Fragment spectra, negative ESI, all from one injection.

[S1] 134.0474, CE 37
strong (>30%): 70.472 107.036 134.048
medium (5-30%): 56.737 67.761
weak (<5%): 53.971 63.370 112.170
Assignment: Composition C5H4N5-; not identified further. A better scan would help confirm this. tR 35.6 min.

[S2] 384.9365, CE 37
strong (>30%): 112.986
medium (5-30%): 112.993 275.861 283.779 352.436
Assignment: Reads as inorganic or metal-containing ion. tR 35.6 min.

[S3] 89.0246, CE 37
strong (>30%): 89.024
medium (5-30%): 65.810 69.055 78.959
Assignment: Composition C3H5O3-; not identified further. A better scan would help confirm this. tR 35.6 min.

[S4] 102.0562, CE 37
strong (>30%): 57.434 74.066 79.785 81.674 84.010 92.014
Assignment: Composition C4H8NO2-; not identified further. Much of the strong signal is not assigned to this ion. tR 35.6 min.

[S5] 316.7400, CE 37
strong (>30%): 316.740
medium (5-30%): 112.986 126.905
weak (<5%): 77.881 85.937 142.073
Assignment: Reads as inorganic or metal-containing ion. tR 35.7 min.

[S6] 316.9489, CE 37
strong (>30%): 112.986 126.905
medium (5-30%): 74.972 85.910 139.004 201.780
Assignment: Reads as inorganic or metal-containing ion. The spectrum may be mixed. tR 35.7 min.

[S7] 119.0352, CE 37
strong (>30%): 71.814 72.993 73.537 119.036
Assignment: Composition C4H7O4-; not identified further. A better scan would help confirm this. tR 35.7 min.

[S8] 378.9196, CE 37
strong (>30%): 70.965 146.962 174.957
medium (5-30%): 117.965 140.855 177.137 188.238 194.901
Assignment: Reads as inorganic or metal-containing ion. tR 35.8 min.

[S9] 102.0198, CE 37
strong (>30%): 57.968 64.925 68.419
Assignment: Ion formula probably C3H4NO3-. A better scan would help confirm this. Much of the strong signal is not assigned to this ion. The spectrum may be mixed. tR 35.8 min.

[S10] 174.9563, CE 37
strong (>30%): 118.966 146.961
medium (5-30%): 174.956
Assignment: Reads as inorganic or metal-containing ion. A better scan would help confirm this. tR 35.8 min.

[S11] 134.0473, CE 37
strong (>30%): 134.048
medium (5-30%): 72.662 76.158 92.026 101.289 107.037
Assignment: [M-H]- of C5H5N5; best candidate, uncertain: Adenine, Nc1nc[nH]c2ncnc1-2. A better scan would help confirm this. tR 35.8 min.
Assigned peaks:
  92.026 = C4H2N3- (CH2N2 lost)
  107.037 = C4H3N4- (HCN lost)
  134.048 = precursor
Candidates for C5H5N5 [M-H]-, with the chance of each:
  Adenine, Nc1nc[nH]c2ncnc1-2, p=51%
  1H-Pyrazolo[3,4-d]pyrimidin-4-amine, Nc1ncnc2[nH]ncc12, p=14%
  something else, p=35%

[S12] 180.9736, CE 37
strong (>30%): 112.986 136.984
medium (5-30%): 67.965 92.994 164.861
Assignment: Reads as inorganic or metal-containing ion. tR 35.8 min.

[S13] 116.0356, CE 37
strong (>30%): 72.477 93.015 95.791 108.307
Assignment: Composition C4H6NO3-; not identified further. A better scan would help confirm this. Much of the strong signal is not assigned to this ion. tR 35.8 min.

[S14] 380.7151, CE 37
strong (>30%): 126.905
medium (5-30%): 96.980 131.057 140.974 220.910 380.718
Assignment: Reads as inorganic or metal-containing ion. tR 35.9 min.

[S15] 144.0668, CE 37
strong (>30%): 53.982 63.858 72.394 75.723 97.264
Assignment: Composition C6H10NO3-; not identified further. A better scan would help confirm this. Much of the strong signal is not assigned to this ion. tR 35.9 min.

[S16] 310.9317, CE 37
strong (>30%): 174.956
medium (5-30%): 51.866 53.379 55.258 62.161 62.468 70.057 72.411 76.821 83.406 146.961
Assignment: Reads as inorganic or metal-containing ion. A better scan would help confirm this. tR 35.9 min.

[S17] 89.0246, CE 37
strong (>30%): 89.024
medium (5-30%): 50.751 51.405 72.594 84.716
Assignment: Composition C3H5O3-; not identified further. A better scan would help confirm this. tR 36.0 min.

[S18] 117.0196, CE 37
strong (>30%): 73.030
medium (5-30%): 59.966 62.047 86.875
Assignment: Likely formula C4H6O4 ([M-H]-, ion C4H5O4-). tR 36.0 min.
Assigned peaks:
  73.030 = C3H5O2- (CO2 lost)
Candidates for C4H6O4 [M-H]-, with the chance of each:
  Succinic acid, O=C(O)CCC(=O)O, p=42%
  2-(2-hydroxyoxiran-2-yl)acetic acid, O=C(O)CC1(O)CO1, p=6%
  Methylmalonic acid, CC(C(=O)O)C(=O)O, p=5%
  something else, p=47%

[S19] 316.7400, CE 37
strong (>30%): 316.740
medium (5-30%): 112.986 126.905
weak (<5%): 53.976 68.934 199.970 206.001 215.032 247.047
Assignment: Reads as inorganic or metal-containing ion. tR 36.1 min.

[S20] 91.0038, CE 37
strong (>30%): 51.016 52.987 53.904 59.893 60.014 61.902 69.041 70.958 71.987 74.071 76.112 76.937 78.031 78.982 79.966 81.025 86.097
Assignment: Composition C2H3O4-; not identified further. This ion alone may not settle the call. Much of the strong signal is not assigned to this ion. tR 36.1 min.

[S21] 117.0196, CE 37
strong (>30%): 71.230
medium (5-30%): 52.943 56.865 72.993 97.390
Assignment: Composition C4H5O4-; not identified further. A better scan would help confirm this. Much of the strong signal is not assigned to this ion. tR 36.1 min.

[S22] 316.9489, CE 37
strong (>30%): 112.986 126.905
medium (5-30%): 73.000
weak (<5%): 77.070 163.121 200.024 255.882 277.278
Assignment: Reads as inorganic or metal-containing ion. The spectrum may be mixed. tR 36.1 min.

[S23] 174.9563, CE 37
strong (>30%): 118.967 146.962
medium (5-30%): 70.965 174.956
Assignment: Reads as inorganic or metal-containing ion. tR 36.2 min.

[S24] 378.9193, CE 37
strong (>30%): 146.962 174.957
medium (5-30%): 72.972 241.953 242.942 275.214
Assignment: Reads as inorganic or metal-containing ion. tR 36.2 min.

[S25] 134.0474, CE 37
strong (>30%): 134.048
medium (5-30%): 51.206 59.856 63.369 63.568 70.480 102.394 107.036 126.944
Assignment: Composition C5H4N5-; not identified further. A better scan would help confirm this. tR 36.2 min.

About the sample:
Sample origin: Mus musculus
MS platform: Thermo Q Exactive Plus Orbitrap
Study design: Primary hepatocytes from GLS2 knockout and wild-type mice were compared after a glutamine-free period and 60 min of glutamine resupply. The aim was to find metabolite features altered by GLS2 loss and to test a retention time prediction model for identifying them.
Preparation in this study: Hepatocytes extracted on dry ice with 80:20 methanol:water, dried, reconstituted in acetonitrile:methanol:water; mixed mode HILICpak VT50 2D column, Q Exactive Plus, negative ESI, full MS 65-975 m/z.
Sample: material: primary hepatocytes; genotype: GLS2 knockout; treatment: 5 mM glutamine resupply after glutamine-free medium; time: 60 min after glutamine
Title: GLS2KO vs WT mouse hepatocytes
